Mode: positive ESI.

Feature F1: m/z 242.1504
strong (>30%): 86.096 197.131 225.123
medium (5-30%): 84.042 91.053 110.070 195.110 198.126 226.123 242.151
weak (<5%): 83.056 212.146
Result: C11H20N3O3+; most likely C11H19N3O3 as [M+H]+. No structure assigned. A better scan would help confirm this. Retention time: 1.1 min.
Peak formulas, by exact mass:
m/z 225.123 C11H17N2O3+ (NH3 lost)
m/z 110.070 C5H8N3+
m/z 91.053 C7H7+
m/z 86.096 C5H12N+

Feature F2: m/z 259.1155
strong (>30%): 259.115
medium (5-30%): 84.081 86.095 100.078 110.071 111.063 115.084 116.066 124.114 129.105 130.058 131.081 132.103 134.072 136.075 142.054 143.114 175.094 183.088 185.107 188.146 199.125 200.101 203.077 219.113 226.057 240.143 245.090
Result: Fragments with one fitting formula: 131.081 C5H11N2O2+, 86.095 C5H12N+, 84.081 C5H10N+. Retention time: 1.1 min.

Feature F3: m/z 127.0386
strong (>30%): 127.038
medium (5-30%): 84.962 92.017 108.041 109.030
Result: Tentative composition C6H7O3+. Retention time: 1.1 min.

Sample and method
Organism listed for the study: Homo sapiens
Instrument: maXis
Sample: strain: Clostridium clostridioforme WAL-7855; extract: SPE, 100% methanol elution; material: culture supernatant; setting: anaerobic; medium: reinforced clostridial medium; method: C18 reverse phase, positive ESI, maXis Impact HD
Dataset: HMP cultures full set
MassIVE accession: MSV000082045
